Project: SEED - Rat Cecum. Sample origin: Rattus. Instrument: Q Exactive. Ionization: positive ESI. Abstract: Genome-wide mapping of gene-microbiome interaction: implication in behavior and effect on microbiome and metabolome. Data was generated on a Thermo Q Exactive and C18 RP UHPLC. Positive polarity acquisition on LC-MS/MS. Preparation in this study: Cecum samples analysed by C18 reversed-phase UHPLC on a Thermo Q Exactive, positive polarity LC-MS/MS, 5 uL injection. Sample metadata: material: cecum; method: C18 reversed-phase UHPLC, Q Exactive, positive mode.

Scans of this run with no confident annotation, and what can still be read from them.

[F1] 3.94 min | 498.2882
92.016 100 C2H6NOS+
110.027 72 C2H8NO2S+
110.854 6
123.080 5 C8H11O+
133.102 7 C10H13+
169.987 10
211.149 7 C16H19+
213.164 5 C16H21+
226.976 7
253.196 6
271.103 20 C16H17NOS+•
307.243 11
325.253 6 C23H33O+
335.239 10
353.246 9 C24H33O2+
Assignment: Ion formula probably C26H44NO6S+. Class: Steroids and steroid derivatives. This scan alone may not settle the call.

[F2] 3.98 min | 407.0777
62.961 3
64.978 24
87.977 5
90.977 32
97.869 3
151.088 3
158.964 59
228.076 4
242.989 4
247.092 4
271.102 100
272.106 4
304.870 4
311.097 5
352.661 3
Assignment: Reads as inorganic or metal-containing ion.

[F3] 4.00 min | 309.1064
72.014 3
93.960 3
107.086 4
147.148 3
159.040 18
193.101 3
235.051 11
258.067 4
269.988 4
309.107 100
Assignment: Ranked ion formulas (unconfirmed): C14H17N2O6+ (score 0.10, explains 47%). Low-mass fragments fit 107.086 C8H11+.

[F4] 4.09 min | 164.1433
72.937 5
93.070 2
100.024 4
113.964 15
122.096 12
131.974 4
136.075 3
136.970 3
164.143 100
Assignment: Composition C11H18N+; not identified further.

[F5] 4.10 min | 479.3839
70.065 5 C4H8N+
72.081 48 C4H10N+
84.102 4
126.022 6
237.924 5
268.761 5
408.326 9 C28H42NO+
418.468 5
425.352 25 C28H45N2O+
426.341 5
443.362 12 C28H47N2O2+
461.371 9
479.383 100 precursor
Assignment: Likely Putrescine-CA, CC(CCC(=O)NCCCCN)C1CCC2C3C(O)CC4CC(O)CCC4(C)C3CC(O)C12C or a close isomer (C28H50N2O4, [M+H]+). Class: Steroids and steroid derivatives.
Candidates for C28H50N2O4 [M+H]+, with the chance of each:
  Putrescine-CA, CC(CCC(=O)NCCCCN)C1CCC2C3C(O)CC4CC(O)CCC4(C)C3CC(O)C12C (0.23)
  CC(CCC(=O)NCCCCN)C1C(O)CC2C3C(O)CC4CC(O)CCC4(C)C3CCC21C (in silico) (0.06)
  none of these (0.71)

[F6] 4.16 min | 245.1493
55.055 3
57.070 10 C4H9+
61.040 67
69.070 63 C5H9+
71.086 15 C5H11+
86.096 7 C5H12N+
87.019 6 C2H3N2O2+
87.080 6 C5H11O+
111.117 36 C8H15+
114.055 2
138.128 2
139.112 100 C9H15O+
140.115 6
156.138 20 C9H18NO+
157.061 5 C6H9N2O3+
157.122 19 C9H17O2+
182.118 4 C10H16NO2+
184.133 4 C10H18NO2+
199.144 8 C10H19N2O2+
227.139 10 C11H19N2O3+
245.150 6 precursor
Assignment: [M+H]+ of C11H20N2O4; best candidate, uncertain: 2-(carbamoylcarbamoyl)-2-ethyl-3-methylhexanoic acid, CCCC(C)C(CC)(C(=O)O)C(=O)NC(N)=O. Class: Carboxylic acids and derivatives.
Candidates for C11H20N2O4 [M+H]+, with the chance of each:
  2-(carbamoylcarbamoyl)-2-ethyl-3-methylhexanoic acid, CCCC(C)C(CC)(C(=O)O)C(=O)NC(N)=O (0.67)
  none of these (0.33)

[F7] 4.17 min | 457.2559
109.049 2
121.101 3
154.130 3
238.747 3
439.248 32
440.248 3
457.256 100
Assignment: Composition C25H38NaO6+; not identified further. This scan alone may not settle the call.

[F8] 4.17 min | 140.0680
55.055 31 C4H7+
56.965 17
57.070 5 C4H9+
69.070 100 C5H9+
70.074 9
74.097 43
98.987 3
114.089 4
116.966 2
116.973 4
116.997 4
135.008 4
140.068 63 precursor
Assignment: [M+Na]+ of C5H11NO2; a weak lead is Amyl nitrite, CC(C)CCON=O or something close to it.
Candidates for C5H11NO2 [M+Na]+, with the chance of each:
  Amyl nitrite, CC(C)CCON=O (0.68)
  1-nitropentane, CCCCC[N+](=O)[O-] (0.06)
  none of these (0.26)

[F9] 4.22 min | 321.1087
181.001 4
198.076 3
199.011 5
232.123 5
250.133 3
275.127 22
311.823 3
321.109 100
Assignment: Ion formula probably C18H18NaO4+. This scan alone may not settle the call.

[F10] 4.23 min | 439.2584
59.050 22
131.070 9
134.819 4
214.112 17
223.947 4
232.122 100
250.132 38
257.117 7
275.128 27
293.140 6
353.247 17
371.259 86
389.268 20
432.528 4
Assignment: Low-mass fragments fit 131.070 C6H11O3+, 59.050 C3H7O+.

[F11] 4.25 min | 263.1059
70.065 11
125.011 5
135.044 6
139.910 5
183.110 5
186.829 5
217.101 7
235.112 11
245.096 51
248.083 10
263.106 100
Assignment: Ranked ion formulas (unconfirmed): C10H19N2O4S+ (score 0.41, explains 68%). Losses from the precursor: H2O to 245.096, CO to 235.112, CH2O2 to 217.101. Low-mass fragments fit 70.065 C4H8N+. Often a marker: 70.065 (proline immonium); isomers are possible.

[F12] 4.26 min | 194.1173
56.965 2
58.066 20 C3H8N+
71.952 16
111.968 3
112.978 6
130.989 6
135.044 65 C8H7O2+
136.047 2
148.978 2
189.044 2
194.117 100 precursor
Assignment: Likely formula C11H16NO2 ([M]+, ion C11H16NO2+).
Candidates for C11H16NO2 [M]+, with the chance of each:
  (4-carboxyphenyl)methyl-trimethylazanium, C[N+](C)(C)Cc1ccc(C(=O)O)cc1 (0.48)
  (3-carboxyphenyl)methyl-trimethylazanium, C[N+](C)(C)Cc1cccc(C(=O)O)c1 (0.03)
  none of these (0.49)

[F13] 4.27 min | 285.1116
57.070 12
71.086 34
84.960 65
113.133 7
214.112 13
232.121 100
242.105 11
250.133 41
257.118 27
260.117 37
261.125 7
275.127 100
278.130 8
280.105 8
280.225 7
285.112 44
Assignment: Probably not a sample metabolite as such: calcium adduct ion, CaC11H21N2O4+.

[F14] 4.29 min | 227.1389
55.055 2
69.034 2
69.070 25 C5H9+
86.060 7 C4H8NO+
90.977 5
97.028 17 C5H5O2+
111.117 4 C8H15+
114.055 7 C5H8NO2+
129.066 12 C5H9N2O2+
138.127 2
139.112 44 C9H15O+
156.139 4
157.061 100 C6H9N2O3+ from *C1(CC)C(=O)NC(=O)NC1=O
227.140 7 precursor
Assignment: Likely pentobarbital, CCCC(C)C1(CC)C(=O)NC(=O)NC1=O (C11H18N2O3, [M+H]+). Class: Diazines.
Candidates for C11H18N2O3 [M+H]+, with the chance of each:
  pentobarbital, CCCC(C)C1(CC)C(=O)NC(=O)NC1=O (0.82)
  5-ethyl-5-pentan-3-yl-1,3-diazinane-2,4,6-trione, CCC(CC)C1(CC)C(=O)NC(=O)NC1=O (0.04)
  Amobarbital, CCC1(CCC(C)C)C(=O)N=C(O)NC1=O (0.03)
  none of these (0.11)

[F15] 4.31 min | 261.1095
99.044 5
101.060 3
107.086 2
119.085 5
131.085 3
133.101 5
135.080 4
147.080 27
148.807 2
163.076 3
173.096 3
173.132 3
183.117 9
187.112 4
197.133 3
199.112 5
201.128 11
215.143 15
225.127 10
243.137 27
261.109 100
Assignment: Ion formula probably C13H18NaO4+. This scan alone may not settle the call.

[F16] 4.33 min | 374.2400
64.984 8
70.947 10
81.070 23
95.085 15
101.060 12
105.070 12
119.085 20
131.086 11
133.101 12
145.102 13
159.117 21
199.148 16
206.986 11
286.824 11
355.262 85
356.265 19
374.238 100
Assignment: Low-mass fragments fit 159.117 C12H15+, 133.101 C10H13+, 131.086 C10H11+, 119.085 C9H11+, 105.070 C8H9+, 101.060 C5H9O2+, 95.085 C7H11+, 81.070 C6H9+.

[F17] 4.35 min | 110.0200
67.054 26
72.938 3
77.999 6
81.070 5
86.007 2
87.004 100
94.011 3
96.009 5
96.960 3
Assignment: Probably not a sample metabolite as such: magnesium adduct ion, MgC2H4N3O+. This scan alone may not settle the call.

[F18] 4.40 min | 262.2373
56.050 3 C3H6N+
57.070 3 C4H9+
64.978 3
74.060 4 C3H8NO+
88.076 12 C4H10NO+
99.036 2
104.064 2
122.081 6 C4H12NO3+
214.216 41 C13H28NO+
262.237 100 precursor
Assignment: [M+H]+ of C14H31NO3; a weak lead is N,N-bis(2-hydroxyethyl)decan-1-amine oxide, CCCCCCCCCC[N+]([O-])(CCO)CCO or something close to it.
Candidates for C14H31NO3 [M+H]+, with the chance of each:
  N,N-bis(2-hydroxyethyl)decan-1-amine oxide, CCCCCCCCCC[N+]([O-])(CCO)CCO (0.63)
  none of these (0.37)

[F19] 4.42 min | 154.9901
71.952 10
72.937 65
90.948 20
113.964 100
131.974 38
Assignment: Reads as inorganic or metal-containing ion.

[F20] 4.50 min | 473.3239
53.952 4
55.068 3
96.130 5
97.881 4
170.073 4
246.904 4
380.995 5
387.374 4
431.275 100 C24H40NaO5+
432.280 86
433.283 7
473.324 54 precursor
Assignment: [M+Na]+ of C27H46O5; a weak lead is CC(C)OC(=O)CCC(C)C1CCC2C3C(O)CC4CC(O)CCC4(C)C3CC(O)C12C or something close to it.
Candidates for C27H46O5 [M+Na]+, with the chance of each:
  CC(C)OC(=O)CCC(C)C1CCC2C3C(O)CC4CC(O)CCC4(C)C3CC(O)C12C (0.21)
  CC(C)OC(=O)CCC(C)C1CCC2C3C(O)C(O)C4CC(O)CCC4(C)C3CCC12C (0.20)
  CC(C)OC1CC2CC(O)CCC2(C)C2CC(O)C3(C)C(C(C)CCC(=O)O)CCC3C12 (0.04)
  none of these (0.55)

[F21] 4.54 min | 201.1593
57.070 73 C4H9+
61.040 31
71.086 100 C5H11+
105.071 11
132.852 8
145.102 14
157.812 9
159.116 12
Assignment: Likely formula C10H20N2O2 ([M+H]+, ion C10H21N2O2+).

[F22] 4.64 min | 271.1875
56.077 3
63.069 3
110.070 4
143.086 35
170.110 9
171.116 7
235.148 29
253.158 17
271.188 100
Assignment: Reads as inorganic or metal-containing ion. This scan alone may not settle the call.
